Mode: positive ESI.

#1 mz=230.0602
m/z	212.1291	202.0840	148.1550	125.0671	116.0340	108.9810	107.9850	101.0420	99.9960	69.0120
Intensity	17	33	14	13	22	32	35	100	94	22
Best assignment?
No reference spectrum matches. Formula: undetermined. RT = 147 s

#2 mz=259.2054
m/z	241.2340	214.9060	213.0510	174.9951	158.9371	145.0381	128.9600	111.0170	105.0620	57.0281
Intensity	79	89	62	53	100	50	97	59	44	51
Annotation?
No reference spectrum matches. Formula: undetermined. RT = 148 s

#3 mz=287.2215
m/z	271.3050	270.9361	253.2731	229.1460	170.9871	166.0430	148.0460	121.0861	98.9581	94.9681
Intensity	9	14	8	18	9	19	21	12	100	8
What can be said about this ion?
Best ion formula, uncertain: C16H31O4+. Much of the strong signal is not assigned to this ion. RT = 145 s

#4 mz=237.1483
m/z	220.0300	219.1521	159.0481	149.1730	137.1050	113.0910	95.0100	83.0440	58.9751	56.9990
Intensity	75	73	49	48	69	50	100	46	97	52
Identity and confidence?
Best ion formula, uncertain: C14H21O3+. Much of the strong signal is not assigned to this ion. RT = 142 s

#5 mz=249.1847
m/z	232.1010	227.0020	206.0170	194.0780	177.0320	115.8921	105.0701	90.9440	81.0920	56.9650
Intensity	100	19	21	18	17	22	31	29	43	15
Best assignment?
Best ion formula, uncertain: C16H25O2+. Much of the strong signal is not assigned to this ion. RT = 148 s

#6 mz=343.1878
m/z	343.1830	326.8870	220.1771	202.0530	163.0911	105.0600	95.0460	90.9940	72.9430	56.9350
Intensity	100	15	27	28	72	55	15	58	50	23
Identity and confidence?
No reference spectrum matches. Formula: undetermined. RT = 143 s

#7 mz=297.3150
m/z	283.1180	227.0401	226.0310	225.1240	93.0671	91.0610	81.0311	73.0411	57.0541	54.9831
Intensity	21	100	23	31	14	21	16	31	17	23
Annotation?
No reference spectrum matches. Formula: undetermined. RT = 144 s

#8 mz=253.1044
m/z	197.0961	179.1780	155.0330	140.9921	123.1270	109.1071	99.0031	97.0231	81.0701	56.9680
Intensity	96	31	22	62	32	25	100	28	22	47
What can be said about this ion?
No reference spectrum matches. Formula: undetermined. RT = 145 s

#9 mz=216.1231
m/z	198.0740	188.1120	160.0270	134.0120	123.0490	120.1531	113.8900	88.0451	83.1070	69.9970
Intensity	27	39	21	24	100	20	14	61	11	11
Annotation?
Best ion formula, uncertain: C10H18NO4+. Much of the strong signal is not assigned to this ion. RT = 145 s

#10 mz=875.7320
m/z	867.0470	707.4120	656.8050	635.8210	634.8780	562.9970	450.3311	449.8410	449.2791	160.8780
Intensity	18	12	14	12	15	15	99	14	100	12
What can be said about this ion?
Best ion formula, uncertain: C52H100NaO8+. This ion alone may not settle the call. RT = 142 s

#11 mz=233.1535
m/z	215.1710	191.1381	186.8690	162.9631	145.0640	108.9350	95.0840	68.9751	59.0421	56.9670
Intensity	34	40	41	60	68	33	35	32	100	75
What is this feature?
Best ion formula, uncertain: C15H21O2+. RT = 141 s

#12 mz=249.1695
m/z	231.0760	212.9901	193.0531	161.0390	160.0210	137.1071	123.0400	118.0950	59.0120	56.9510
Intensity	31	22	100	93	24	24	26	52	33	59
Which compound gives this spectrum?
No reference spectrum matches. Formula: undetermined. RT = 144 s

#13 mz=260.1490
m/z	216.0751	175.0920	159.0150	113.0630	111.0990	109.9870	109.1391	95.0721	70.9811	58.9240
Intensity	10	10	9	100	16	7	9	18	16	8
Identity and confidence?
Best ion formula, uncertain: C12H22NO5+. Much of the strong signal is not assigned to this ion. RT = 143 s

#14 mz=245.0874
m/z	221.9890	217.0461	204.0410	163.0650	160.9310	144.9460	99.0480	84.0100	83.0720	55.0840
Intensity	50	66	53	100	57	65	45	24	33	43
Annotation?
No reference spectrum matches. Formula: undetermined. RT = 148 s

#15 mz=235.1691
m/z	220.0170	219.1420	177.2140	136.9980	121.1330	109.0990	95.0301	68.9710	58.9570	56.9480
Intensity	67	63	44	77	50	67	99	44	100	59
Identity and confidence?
Best ion formula, uncertain: C15H23O2+. Much of the strong signal is not assigned to this ion. RT = 145 s

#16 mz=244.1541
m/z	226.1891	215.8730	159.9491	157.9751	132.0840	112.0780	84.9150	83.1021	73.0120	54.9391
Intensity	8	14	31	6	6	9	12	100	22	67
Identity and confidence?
Best ion formula, uncertain: C12H22NO4+. This scan alone may not settle the call. Much of the strong signal is not assigned to this ion. RT = 147 s

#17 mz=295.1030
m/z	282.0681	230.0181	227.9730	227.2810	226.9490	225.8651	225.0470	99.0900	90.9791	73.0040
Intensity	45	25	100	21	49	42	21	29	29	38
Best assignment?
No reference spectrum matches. Formula: undetermined. RT = 148 s

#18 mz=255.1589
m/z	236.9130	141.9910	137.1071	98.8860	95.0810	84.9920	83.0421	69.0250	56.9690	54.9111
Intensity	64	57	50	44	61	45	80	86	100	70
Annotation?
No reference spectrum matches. Formula: undetermined. RT = 144 s

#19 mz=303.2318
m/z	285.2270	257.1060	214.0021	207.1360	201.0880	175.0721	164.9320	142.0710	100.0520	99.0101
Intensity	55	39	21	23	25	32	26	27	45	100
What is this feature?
Best ion formula, uncertain: C20H31O2+. Much of the strong signal is not assigned to this ion. RT = 142 s

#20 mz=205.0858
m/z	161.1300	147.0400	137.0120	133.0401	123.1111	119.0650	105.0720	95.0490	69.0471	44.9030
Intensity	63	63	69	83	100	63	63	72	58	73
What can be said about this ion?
Best ion formula, uncertain: C12H13O3+. Much of the strong signal is not assigned to this ion. RT = 141 s

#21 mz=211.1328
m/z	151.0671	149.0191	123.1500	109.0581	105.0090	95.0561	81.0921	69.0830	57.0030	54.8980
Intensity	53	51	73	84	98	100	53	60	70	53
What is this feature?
Best ion formula, uncertain: C12H19O3+. Much of the strong signal is not assigned to this ion. RT = 146 s

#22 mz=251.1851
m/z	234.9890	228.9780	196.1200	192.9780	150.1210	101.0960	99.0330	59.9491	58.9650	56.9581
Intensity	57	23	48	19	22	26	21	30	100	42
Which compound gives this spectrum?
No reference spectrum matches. Formula: undetermined. RT = 144 s

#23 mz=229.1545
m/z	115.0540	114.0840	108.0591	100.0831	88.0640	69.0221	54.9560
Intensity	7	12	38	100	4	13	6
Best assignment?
Best ion formula, uncertain: C11H21N2O3+. This scan alone may not settle the call. RT = 144 s

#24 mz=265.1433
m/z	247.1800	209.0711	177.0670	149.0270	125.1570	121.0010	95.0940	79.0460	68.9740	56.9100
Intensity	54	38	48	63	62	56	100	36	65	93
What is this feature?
Best ion formula, uncertain: C15H21O4+. Much of the strong signal is not assigned to this ion. RT = 147 s

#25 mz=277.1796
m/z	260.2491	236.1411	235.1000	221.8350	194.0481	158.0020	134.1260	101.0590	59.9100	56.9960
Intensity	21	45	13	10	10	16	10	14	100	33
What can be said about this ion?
Fragments: 101.0590 C5H9O2+, 56.9960 C2HO2+. Best ion formula, uncertain: C17H25O3+. Much of the strong signal is not assigned to this ion. RT = 148 s

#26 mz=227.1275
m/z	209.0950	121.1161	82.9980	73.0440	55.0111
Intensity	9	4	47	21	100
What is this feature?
Ion formula C12H19O4+; adduct and structure open. This scan alone may not settle the call. Much of the strong signal is not assigned to this ion. RT = 143 s

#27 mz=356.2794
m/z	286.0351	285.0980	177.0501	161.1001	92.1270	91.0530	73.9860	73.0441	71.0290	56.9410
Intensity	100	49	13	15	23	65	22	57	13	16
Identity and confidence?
Best ion formula, uncertain: C20H38NO4+. This scan alone may not settle the call. Much of the strong signal is not assigned to this ion. RT = 142 s

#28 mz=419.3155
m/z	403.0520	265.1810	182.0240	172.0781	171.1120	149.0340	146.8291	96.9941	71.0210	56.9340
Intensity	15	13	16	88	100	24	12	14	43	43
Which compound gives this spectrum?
Best ion formula, uncertain: C26H43O4+. Much of the strong signal is not assigned to this ion. RT = 144 s

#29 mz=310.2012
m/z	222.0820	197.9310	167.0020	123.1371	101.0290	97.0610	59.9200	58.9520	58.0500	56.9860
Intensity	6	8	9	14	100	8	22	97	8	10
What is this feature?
Best ion formula, uncertain: C17H28NO4+. Much of the strong signal is not assigned to this ion. RT = 141 s

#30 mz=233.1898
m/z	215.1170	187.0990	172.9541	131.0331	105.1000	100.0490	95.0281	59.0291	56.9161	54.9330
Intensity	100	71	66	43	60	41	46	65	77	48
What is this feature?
Best ion formula, uncertain: C16H25O+. Much of the strong signal is not assigned to this ion. RT = 146 s

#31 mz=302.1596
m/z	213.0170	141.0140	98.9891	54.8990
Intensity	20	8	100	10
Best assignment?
Ion formula C14H24NO6+; adduct and structure open. This scan alone may not settle the call. Much of the strong signal is not assigned to this ion. RT = 144 s

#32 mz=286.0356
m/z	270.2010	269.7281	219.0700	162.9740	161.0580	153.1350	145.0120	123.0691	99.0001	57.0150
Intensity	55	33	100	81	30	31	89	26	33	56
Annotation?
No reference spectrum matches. Formula: undetermined. RT = 144 s

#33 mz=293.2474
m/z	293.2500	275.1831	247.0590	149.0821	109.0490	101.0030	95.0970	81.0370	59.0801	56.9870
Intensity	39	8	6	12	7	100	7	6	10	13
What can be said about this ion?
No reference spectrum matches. Formula: undetermined. RT = 146 s

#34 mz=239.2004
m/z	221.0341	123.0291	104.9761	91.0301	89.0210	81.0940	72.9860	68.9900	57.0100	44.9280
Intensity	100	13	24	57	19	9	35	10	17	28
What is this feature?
Best ion formula, uncertain: C15H27O2+. Much of the strong signal is not assigned to this ion. RT = 145 s

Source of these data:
Organism: Homo sapiens
MS platform: Orbitrap Eclipse
Preparation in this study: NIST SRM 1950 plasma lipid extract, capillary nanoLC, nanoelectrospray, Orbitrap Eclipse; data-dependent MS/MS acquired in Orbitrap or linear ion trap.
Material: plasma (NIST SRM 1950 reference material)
Method: MS/MS in quadrupole linear ion trap
Project: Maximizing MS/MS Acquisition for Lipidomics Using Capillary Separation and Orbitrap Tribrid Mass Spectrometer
